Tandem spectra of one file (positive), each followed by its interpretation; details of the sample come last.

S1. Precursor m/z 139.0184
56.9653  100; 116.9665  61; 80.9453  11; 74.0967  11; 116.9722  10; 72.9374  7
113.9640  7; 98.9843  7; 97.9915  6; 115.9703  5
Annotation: Reads as calcium adduct ion (CaC4H7N2O+). Confidence 0.55. It comes off at 6 s.

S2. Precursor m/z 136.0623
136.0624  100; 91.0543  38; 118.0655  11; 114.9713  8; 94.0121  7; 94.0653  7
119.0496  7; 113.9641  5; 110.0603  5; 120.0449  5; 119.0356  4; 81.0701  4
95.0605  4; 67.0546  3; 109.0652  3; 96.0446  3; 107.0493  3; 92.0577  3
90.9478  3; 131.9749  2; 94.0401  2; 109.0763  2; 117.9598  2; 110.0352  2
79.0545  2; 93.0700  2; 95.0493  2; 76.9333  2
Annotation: Best ion formula, uncertain: C5H6N5+. It comes off at 6 s.

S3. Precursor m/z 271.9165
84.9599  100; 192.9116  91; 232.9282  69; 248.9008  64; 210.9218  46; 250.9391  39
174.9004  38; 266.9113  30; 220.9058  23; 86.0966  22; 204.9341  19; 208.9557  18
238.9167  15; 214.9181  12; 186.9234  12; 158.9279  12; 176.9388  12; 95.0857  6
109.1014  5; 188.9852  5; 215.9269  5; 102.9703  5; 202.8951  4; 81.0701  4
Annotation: Likely inorganic or metal-containing ion. Confidence 0.80. It comes off at 11 s.

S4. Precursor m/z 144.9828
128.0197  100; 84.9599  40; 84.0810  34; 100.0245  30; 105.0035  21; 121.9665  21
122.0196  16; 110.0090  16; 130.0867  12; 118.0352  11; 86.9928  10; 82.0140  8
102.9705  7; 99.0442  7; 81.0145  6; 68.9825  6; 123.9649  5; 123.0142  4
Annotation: Unknown. It comes off at 13 s.

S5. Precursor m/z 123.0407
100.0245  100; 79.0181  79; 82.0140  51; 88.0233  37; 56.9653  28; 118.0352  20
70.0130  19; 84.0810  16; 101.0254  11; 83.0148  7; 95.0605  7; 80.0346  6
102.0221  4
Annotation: Reads as magnesium adduct ion (MgC4H7N2O+). A better scan would help confirm this. Confidence 0.73. It comes off at 14 s.

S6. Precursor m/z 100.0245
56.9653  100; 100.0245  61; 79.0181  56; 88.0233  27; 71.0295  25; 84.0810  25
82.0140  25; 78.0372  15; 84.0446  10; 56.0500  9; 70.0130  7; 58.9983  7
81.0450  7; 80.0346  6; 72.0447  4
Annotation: Losses from the precursor: H2O to 82.0140. It comes off at 14 s.

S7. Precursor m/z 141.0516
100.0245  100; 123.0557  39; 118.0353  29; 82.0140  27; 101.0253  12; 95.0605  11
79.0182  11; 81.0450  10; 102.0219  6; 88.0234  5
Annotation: Small ions: 95.0605 C5H7N2+, 81.0450 C4H5N2+. It comes off at 15 s.

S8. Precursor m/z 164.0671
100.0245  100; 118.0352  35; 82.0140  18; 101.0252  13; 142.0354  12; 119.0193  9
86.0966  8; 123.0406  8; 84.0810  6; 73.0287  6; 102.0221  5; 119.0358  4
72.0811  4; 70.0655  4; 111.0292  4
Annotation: Reads as magnesium adduct ion (MgC6H10N3O+). Confidence 0.87. It comes off at 15 s.

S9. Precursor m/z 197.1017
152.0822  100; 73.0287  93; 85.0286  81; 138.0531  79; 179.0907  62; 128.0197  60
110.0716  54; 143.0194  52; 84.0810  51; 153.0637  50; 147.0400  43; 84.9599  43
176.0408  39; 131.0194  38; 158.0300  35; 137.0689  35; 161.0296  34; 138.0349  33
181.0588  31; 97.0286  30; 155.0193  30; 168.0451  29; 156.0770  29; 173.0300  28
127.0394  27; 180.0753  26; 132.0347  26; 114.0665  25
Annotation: Losses from the precursor: NH3 to 180.0753, H2O to 179.0907. Small ions: 156.0770 C6H10N3O2+, 152.0822 C7H10N3O+, 114.0665 C4H8N3O+, 110.0716 C5H8N3+, 84.0810 C5H10N+. It comes off at 16 s.

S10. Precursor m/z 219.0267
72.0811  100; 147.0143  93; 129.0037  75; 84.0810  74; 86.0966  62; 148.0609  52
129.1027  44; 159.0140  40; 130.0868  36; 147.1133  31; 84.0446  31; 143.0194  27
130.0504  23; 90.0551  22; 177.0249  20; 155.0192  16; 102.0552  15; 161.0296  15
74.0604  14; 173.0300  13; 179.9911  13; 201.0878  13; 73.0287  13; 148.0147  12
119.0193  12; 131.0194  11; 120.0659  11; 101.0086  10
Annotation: Small ions: 130.0504 C5H8NO3+, 102.0552 C4H8NO2+, 90.0551 C3H8NO2+, 84.0446 C4H6NO+, 74.0604 C3H8NO+, 73.0287 C3H5O2+. It comes off at 16 s.

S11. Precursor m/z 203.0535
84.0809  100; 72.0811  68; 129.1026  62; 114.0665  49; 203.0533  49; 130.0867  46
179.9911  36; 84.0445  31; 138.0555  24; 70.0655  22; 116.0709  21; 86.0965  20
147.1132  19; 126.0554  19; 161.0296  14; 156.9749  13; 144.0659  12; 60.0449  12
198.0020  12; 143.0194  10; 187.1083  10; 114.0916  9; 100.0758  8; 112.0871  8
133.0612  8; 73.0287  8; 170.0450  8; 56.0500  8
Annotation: Small ions: 138.0555 C7H8NO2+, 126.0554 C6H8NO2+, 84.0445 C4H6NO+, 73.0287 C3H5O2+, 60.0449 C2H6NO+, 56.0500 C3H6N+. It comes off at 16 s.

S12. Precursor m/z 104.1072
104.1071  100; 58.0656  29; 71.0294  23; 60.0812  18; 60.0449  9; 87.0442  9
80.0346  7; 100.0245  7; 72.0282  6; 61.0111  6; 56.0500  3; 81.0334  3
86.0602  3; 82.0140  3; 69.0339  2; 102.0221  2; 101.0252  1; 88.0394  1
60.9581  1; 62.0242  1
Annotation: Ion formula C5H14NO+; adduct and structure open. Another ion of the same compound would help confirm this. It comes off at 17 s.

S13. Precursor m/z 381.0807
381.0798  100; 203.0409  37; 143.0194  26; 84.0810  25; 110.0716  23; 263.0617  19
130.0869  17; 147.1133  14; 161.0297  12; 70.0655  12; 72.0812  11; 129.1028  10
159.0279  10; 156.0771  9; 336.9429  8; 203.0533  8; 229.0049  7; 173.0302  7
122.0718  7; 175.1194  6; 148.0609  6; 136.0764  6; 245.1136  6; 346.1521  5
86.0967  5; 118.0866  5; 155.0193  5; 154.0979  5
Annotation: Small ions: 156.0771 C6H10N3O2+, 154.0979 C7H12N3O+, 148.0609 C5H10NO4+, 147.1133 C6H15N2O2+, 136.0764 C8H10NO+, 130.0869 C6H12NO2+, 129.1028 C6H13N2O+, 122.0718 C6H8N3+, 118.0866 C5H12NO2+, 110.0716 C5H8N3+, 86.0967 C5H12N+, 84.0810 C5H10N+, 72.0812 C4H10N+, 70.0655 C4H8N+. Ranked ion formulas (unconfirmed): C11H18N4O9P+ 0.17. It comes off at 18 s.

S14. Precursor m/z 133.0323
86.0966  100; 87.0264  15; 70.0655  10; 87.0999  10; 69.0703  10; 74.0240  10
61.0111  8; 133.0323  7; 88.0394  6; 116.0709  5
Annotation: Losses from the precursor: CH2O2 to 87.0264. Small ions: 69.0703 C5H9+. It comes off at 20 s.

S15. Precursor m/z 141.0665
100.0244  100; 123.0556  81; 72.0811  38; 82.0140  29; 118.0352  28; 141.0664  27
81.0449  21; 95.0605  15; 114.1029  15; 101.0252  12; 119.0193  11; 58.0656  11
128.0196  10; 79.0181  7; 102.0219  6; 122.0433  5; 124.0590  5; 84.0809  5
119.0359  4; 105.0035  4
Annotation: Ion formula C6H9N2O2+; adduct and structure open. Some main peaks are unassigned, so the spectrum may be mixed. It comes off at 21 s.

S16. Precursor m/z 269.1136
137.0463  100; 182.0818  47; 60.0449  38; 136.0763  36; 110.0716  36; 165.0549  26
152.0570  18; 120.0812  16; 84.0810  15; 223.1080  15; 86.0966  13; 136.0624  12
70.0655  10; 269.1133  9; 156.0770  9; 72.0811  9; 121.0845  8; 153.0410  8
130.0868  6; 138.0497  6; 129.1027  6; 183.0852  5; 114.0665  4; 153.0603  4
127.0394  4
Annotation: Tentatively Ser-Tyr, NC(CO)C(=O)NC(Cc1ccc(O)cc1)C(=O)O or a related isomer (C12H16N2O5, [M+H]+). Confidence 0.67. It comes off at 28 s.
Possible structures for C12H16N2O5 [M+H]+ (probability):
- Ser-Tyr, NC(CO)C(=O)NC(Cc1ccc(O)cc1)C(=O)O, p=0.67
- something else, p=0.33
Assigned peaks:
- 60.0449 C2H6NO+
- 70.0655 C4H8N+
- 72.0811 C4H10N+
- 84.0810 C5H10N+
- 86.0966 C5H12N+
- 120.0812 C8H10N+
- 127.0394 C6H7O3+
- 129.1027 C6H13N2O+
- 130.0868 C6H12NO2+
- 136.0763 C8H10NO+
- 165.0549 C9H9O3+
- 182.0818 C9H12NO3+
- 223.1080 C11H15N2O3+
- 269.1133 C12H17N2O5+ precursor

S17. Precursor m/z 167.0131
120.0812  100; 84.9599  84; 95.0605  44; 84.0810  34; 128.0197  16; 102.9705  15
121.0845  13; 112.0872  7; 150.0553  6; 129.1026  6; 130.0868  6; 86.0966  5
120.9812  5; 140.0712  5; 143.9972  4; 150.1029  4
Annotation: Reads as calcium adduct ion (CaC5H7N2O2+). A better scan would help confirm this. Confidence 0.84. It comes off at 28 s.

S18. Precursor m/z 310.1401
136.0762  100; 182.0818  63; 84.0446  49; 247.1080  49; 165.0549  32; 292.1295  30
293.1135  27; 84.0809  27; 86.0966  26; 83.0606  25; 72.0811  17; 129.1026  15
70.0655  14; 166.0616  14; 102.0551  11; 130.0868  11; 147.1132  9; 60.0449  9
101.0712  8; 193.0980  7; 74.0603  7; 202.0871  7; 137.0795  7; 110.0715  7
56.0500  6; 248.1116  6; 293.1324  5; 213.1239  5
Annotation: Likely Gln-Tyr, NC(=O)CCC(N)C(=O)NC(Cc1ccc(O)cc1)C(=O)O or a close isomer (C14H19N3O5, [M+H]+). Confidence 0.72. It comes off at 29 s.
Possible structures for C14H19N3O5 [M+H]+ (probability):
- Gln-Tyr, NC(=O)CCC(N)C(=O)NC(Cc1ccc(O)cc1)C(=O)O, p=0.72
- NC(=O)CCC(N)C(=O)OC(=O)C(N)Cc1ccc(O)cc1, p=0.04
- something else, p=0.24
Assigned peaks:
- 56.0500 C3H6N+
- 60.0449 C2H6NO+
- 70.0655 C4H8N+
- 72.0811 C4H10N+
- 74.0603 C3H8NO+
- 83.0606 C4H7N2+
- 84.0446 C4H6NO+
- 84.0809 C5H10N+
- 86.0966 C5H12N+
- 101.0712 C4H9N2O+
- 102.0551 C4H8NO2+
- 110.0715 C5H8N3+
- 129.1026 C6H13N2O+
- 130.0868 C6H12NO2+
- 136.0762 C8H10NO+
- 147.1132 C6H15N2O2+
- 165.0549 C9H9O3+
- 166.0616 C7H8N3O2+
- 182.0818 C9H12NO3+
- 193.0980 C10H13N2O2+
- 202.0871 C12H12NO2+
- 213.1239 C10H17N2O3+
- 247.1080 C13H15N2O3+
- 292.1295 C14H18N3O4+
- 293.1135 C14H17N2O5+

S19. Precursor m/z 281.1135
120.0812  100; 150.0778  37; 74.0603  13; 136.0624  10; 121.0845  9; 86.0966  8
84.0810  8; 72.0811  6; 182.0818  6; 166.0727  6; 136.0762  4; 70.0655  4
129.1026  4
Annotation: Likely H-phe-asp-oh, NC(Cc1ccccc1)C(=O)NC(CC(=O)O)C(=O)O or a close isomer (C13H16N2O5, [M+H]+). Confidence 0.71. It comes off at 31 s.
Possible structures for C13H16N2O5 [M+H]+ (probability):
- H-phe-asp-oh, NC(Cc1ccccc1)C(=O)NC(CC(=O)O)C(=O)O, p=0.71
- something else, p=0.29
Assigned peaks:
- 70.0655 C4H8N+
- 72.0811 C4H10N+
- 74.0603 C3H8NO+
- 84.0810 C5H10N+
- 86.0966 C5H12N+
- 120.0812 C8H10N+
- 129.1026 C6H13N2O+
- 136.0762 C8H10NO+
- 182.0818 C9H12NO3+

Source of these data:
Source: Mus musculus
Acquired on: Q Exactive
This injection: material: feces
Title: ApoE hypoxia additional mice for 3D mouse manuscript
